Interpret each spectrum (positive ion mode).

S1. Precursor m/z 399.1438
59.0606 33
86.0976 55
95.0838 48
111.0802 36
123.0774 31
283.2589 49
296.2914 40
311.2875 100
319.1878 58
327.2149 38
Losses from the precursor: SO3 to 319.1878. Fragments with one fitting formula: 59.0606 C2H7N2+. No formula scored well. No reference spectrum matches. Observed at 987 s.

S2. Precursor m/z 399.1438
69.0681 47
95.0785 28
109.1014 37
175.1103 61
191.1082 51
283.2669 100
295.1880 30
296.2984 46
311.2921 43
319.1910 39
Fragments with one fitting formula: 109.1014 C8H13+. No formula scored well. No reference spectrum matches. Observed at 984 s.

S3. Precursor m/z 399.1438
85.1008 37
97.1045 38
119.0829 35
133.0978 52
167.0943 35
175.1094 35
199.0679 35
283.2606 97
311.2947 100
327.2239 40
Fragments with one fitting formula: 85.1008 C6H13+. No formula scored well. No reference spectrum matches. Observed at 1015 s.

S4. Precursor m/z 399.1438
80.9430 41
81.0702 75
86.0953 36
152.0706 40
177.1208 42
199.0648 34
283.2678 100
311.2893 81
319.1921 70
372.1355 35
Fragments with one fitting formula: 152.0706 C8H10NO2+, 86.0953 C5H12N+, 81.0702 C6H9+. No formula scored well. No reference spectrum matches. Observed at 998 s.

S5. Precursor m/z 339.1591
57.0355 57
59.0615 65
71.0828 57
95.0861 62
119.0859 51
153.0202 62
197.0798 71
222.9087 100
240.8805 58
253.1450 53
Tentative composition C21H23O4+. Some main peaks are unassigned, so the spectrum may be mixed. Observed at 1017 s.

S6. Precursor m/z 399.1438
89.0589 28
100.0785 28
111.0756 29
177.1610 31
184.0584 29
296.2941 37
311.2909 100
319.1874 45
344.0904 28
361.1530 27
Losses from the precursor: SO3 to 319.1874. Fragments with one fitting formula: 89.0589 C4H9O2+. No formula scored well. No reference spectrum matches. Observed at 991 s.

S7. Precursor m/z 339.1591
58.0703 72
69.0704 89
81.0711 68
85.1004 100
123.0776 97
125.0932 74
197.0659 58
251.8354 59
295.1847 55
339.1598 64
Tentative composition C21H23O4+. Some main peaks are unassigned, so the spectrum may be mixed. Observed at 996 s.

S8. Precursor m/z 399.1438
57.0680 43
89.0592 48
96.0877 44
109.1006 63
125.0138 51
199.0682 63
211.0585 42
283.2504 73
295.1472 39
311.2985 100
Fragments with one fitting formula: 109.1006 C8H13+, 89.0592 C4H9O2+. No formula scored well. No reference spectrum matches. Observed at 1008 s.

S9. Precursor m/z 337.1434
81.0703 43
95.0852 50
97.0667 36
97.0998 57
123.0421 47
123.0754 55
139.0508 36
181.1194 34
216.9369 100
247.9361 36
Fragments with one fitting formula: 95.0852 C7H11+, 81.0703 C6H9+. No formula scored well. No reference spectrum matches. Observed at 1018 s.

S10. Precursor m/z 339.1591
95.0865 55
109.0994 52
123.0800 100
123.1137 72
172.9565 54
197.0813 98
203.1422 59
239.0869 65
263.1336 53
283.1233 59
Tentative composition C21H23O4+. Some main peaks are unassigned, so the spectrum may be mixed. Observed at 985 s.

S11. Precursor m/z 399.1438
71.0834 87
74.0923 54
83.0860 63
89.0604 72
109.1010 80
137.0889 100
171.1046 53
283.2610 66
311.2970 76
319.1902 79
Fragments with one fitting formula: 109.1010 C8H13+, 89.0604 C4H9O2+, 83.0860 C6H11+. No formula scored well. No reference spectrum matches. Observed at 1022 s.

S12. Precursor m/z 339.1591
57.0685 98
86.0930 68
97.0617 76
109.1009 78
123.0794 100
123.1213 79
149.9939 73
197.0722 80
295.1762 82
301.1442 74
Tentative composition C21H23O4+. Some main peaks are unassigned, so the spectrum may be mixed. Observed at 989 s.

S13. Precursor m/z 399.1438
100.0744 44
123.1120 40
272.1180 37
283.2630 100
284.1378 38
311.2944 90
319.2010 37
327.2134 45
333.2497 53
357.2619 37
No formula scored well. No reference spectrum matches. Observed at 1012 s.

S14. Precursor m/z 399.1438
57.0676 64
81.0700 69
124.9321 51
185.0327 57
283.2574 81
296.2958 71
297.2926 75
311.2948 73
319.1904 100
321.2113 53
Fragments with one fitting formula: 81.0700 C6H9+. No formula scored well. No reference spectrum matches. Observed at 980 s.

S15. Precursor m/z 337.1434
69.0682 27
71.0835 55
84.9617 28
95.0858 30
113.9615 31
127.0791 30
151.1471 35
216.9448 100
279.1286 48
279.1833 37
Fragments with one fitting formula: 151.1471 C11H19+, 95.0858 C7H11+. No formula scored well. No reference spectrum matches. Observed at 1021 s.

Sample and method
Organism or sample type: Homo sapiens
Instrument: 6520 Quadrupole Time-of-Flight LC/MS
Preparation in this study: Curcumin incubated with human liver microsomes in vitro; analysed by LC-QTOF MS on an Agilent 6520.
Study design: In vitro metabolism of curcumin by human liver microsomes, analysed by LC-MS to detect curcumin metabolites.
Material: human liver microsomes
Setting: in vitro incubation
Treatment: curcumin
Study: curcumin metabolite by human liver microsomes in vitro
Tags: curcumin, metabolite
Repository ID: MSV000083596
